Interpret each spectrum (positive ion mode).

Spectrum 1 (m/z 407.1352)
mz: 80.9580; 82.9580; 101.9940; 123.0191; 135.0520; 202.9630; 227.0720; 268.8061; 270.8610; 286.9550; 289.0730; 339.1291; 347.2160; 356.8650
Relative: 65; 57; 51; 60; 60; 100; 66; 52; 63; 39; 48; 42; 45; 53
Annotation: Neutral losses: C6H12O6 to 227.0720. No formula scored well. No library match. Retention time: 563 s.

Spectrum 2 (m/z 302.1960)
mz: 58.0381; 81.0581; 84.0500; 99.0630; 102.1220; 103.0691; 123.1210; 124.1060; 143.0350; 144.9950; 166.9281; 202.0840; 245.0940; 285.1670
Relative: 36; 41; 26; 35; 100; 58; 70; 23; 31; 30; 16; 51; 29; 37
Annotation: Ion formula probably C15H28NO5+. This scan alone may not settle the call. Some main peaks are unassigned, so the spectrum may be mixed. Retention time: 559 s.

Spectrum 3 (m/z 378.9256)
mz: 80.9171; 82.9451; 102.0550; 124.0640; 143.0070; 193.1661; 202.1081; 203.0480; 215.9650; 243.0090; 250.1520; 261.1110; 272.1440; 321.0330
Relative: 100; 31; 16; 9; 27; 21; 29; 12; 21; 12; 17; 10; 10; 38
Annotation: Likely inorganic or metal-containing ion. This scan alone may not settle the call. Retention time: 568 s.

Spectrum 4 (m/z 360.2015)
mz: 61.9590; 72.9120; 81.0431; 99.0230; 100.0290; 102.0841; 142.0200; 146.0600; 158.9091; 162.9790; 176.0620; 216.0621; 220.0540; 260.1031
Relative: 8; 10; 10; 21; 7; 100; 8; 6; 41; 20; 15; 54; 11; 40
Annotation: Composition C17H30NO7+; not identified further. This scan alone may not settle the call. Retention time: 559 s.

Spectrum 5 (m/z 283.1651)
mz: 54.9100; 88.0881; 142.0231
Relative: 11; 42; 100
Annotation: Ion formula probably C14H23N2O4+. This scan alone may not settle the call. Some main peaks are unassigned, so the spectrum may be mixed. Retention time: 558 s.

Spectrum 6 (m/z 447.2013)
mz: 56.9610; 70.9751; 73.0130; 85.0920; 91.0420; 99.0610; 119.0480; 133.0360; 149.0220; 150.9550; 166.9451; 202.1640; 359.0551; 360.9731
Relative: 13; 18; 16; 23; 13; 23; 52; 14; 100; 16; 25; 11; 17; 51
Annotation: Ion formula probably C24H31O8+. Some main peaks are unassigned, so the spectrum may be mixed. Retention time: 555 s.

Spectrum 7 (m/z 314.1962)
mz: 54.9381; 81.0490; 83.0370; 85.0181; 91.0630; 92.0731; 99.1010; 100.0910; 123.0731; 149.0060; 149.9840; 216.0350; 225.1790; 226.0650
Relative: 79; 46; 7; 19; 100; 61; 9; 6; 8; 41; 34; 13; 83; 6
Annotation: Ion formula probably C16H28NO5+. Some main peaks are unassigned, so the spectrum may be mixed. Retention time: 564 s.

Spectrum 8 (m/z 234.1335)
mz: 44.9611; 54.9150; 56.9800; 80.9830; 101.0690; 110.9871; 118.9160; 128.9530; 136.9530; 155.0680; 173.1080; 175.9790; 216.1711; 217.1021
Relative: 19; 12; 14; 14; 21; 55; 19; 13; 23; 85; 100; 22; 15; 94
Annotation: Ion formula probably C10H20NO5+. Some main peaks are unassigned, so the spectrum may be mixed. Retention time: 560 s.

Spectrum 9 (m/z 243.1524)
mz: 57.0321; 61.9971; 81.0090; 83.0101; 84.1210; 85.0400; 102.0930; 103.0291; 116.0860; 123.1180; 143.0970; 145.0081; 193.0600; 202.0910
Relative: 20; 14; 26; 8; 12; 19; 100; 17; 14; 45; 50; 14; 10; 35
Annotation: Ion formula probably C12H23N2OS+. This scan alone may not settle the call. Some main peaks are unassigned, so the spectrum may be mixed. Retention time: 566 s.

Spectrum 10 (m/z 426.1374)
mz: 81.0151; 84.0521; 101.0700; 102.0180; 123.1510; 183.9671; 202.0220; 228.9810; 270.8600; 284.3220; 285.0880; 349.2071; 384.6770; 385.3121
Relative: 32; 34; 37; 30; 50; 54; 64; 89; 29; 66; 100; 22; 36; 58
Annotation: No formula scored well. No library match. Retention time: 560 s.

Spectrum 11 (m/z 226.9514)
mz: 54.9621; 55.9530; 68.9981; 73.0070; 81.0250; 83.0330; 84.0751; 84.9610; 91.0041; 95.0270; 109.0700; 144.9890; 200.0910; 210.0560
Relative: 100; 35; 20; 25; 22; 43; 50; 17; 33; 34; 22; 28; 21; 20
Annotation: No formula scored well. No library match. Retention time: 558 s.

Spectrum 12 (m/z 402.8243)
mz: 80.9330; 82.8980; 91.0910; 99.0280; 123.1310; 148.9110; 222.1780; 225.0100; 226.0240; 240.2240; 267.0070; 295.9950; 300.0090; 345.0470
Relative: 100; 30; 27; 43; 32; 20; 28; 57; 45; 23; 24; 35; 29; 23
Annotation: Likely inorganic or metal-containing ion. This scan alone may not settle the call. Retention time: 558 s.

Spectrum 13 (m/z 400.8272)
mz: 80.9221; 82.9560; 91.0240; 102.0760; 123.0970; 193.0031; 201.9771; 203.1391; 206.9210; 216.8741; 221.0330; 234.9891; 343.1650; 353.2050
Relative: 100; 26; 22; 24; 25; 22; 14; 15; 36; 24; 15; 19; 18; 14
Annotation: Likely inorganic or metal-containing ion. This scan alone may not settle the call. Retention time: 559 s.

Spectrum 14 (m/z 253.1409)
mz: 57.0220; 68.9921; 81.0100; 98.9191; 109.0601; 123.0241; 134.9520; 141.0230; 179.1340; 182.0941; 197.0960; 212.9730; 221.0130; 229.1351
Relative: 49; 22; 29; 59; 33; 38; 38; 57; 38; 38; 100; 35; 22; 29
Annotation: No formula scored well. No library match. Retention time: 562 s.

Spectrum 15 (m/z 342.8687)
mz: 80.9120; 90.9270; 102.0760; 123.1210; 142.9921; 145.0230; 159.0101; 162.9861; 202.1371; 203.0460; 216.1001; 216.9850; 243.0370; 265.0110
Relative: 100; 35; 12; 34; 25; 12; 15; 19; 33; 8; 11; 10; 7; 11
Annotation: Reads as salt cluster ion (C3H3O6Cl2Na6+). This scan alone may not settle the call. Retention time: 554 s.

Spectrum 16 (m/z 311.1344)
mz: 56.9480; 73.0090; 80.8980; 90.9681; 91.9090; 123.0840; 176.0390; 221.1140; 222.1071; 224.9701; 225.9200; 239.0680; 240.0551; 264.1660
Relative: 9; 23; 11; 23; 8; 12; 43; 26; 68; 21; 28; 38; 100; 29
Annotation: Likely siloxane background ion. This scan alone may not settle the call. Retention time: 558 s.

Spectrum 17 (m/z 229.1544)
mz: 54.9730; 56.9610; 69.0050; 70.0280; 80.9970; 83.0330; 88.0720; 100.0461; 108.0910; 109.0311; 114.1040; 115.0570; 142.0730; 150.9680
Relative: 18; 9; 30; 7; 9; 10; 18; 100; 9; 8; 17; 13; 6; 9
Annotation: Ion formula probably C11H21N2O3+. This scan alone may not settle the call. Some main peaks are unassigned, so the spectrum may be mixed. Retention time: 558 s.

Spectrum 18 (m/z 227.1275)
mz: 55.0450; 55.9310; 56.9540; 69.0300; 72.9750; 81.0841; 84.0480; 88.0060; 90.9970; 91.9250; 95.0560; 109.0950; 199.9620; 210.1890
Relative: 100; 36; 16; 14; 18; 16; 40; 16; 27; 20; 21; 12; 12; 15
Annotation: Composition C12H19O4+; not identified further. This scan alone may not settle the call. Some main peaks are unassigned, so the spectrum may be mixed. Retention time: 553 s.

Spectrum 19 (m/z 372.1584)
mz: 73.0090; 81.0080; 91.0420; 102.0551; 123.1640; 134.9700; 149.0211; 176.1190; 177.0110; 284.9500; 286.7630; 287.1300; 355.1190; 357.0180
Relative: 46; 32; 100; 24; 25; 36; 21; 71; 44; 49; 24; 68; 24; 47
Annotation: Composition C19H23ClN5O+; not identified further. This scan alone may not settle the call. Retention time: 560 s.

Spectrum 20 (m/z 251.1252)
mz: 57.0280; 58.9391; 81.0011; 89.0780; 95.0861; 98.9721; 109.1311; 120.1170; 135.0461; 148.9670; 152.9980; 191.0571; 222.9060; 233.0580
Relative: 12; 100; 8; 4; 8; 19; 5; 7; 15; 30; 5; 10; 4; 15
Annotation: Ion formula probably C12H20NaO4+. This ion alone may not settle the call. Some main peaks are unassigned, so the spectrum may be mixed. Retention time: 561 s.

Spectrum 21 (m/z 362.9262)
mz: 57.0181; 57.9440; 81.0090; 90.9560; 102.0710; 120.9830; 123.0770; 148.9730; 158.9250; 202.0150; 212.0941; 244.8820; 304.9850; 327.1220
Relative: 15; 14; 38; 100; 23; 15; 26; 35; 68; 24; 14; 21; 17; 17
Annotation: Reads as salt cluster ion (C5H5O10Na6+). This scan alone may not settle the call. Retention time: 560 s.

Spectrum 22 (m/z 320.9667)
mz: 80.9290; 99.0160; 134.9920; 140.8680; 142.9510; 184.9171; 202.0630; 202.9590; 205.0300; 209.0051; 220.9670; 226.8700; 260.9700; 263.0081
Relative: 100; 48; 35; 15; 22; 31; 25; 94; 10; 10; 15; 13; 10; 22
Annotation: Likely inorganic or metal-containing ion. This scan alone may not settle the call. Retention time: 553 s.

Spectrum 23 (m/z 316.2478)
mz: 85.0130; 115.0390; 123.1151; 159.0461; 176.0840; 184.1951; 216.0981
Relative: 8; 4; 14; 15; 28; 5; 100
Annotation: Ion formula probably C17H34NO4+. This scan alone may not settle the call. Some main peaks are unassigned, so the spectrum may be mixed. Retention time: 558 s.

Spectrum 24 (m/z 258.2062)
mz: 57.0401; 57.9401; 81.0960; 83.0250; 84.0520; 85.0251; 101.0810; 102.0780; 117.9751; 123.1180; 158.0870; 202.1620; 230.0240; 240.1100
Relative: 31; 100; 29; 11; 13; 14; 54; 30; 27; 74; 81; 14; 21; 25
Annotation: Ion formula probably C14H28NO3+. Some main peaks are unassigned, so the spectrum may be mixed. Retention time: 559 s.

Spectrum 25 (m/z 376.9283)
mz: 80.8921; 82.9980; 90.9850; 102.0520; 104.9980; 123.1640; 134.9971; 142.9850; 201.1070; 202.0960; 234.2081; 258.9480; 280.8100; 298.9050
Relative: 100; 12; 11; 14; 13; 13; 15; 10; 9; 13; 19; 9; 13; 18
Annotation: Likely inorganic or metal-containing ion. This scan alone may not settle the call. Retention time: 558 s.

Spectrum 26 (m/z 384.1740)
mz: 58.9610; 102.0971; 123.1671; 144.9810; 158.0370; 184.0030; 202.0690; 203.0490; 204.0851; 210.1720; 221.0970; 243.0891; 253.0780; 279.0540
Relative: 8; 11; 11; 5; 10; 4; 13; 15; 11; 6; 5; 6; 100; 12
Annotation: [M+H]+ of C21H25N3O2S; best candidate, uncertain: Quetiapine, OCCOCCN1CCN(C2=Nc3ccccc3Sc3ccccc32)CC1. Retention time: 559 s.
Possible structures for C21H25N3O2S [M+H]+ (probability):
Quetiapine, OCCOCCN1CCN(C2=Nc3ccccc3Sc3ccccc32)CC1 (62%)
not listed (38%)
Annotated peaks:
158.0370 C5H8N3OS+
253.0780 C15H13N2S+

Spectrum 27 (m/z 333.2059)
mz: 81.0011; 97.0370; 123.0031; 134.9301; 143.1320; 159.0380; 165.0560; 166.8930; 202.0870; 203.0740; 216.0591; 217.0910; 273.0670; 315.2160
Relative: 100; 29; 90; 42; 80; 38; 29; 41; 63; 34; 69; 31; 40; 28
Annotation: Ion formula probably C20H29O4+. Some main peaks are unassigned, so the spectrum may be mixed. Retention time: 560 s.

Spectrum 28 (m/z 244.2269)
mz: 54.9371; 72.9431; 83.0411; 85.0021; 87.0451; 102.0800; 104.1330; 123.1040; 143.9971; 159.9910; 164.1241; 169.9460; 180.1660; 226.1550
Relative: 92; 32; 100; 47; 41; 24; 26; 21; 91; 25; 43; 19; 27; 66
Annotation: Ion formula probably C14H30NO2+. Some main peaks are unassigned, so the spectrum may be mixed. Retention time: 561 s.

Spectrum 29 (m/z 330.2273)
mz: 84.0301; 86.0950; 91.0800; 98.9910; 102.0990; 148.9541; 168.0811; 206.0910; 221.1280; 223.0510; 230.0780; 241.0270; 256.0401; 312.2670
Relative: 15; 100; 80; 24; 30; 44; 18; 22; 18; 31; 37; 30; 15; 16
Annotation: Ion formula probably C17H32NO5+. This scan alone may not settle the call. Some main peaks are unassigned, so the spectrum may be mixed. Retention time: 559 s.

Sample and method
Source: Homo sapiens
Mass spectrometer: Orbitrap Eclipse
Method: MS/MS in quadrupole linear ion trap
Material: plasma (NIST SRM 1950 reference material)
Project: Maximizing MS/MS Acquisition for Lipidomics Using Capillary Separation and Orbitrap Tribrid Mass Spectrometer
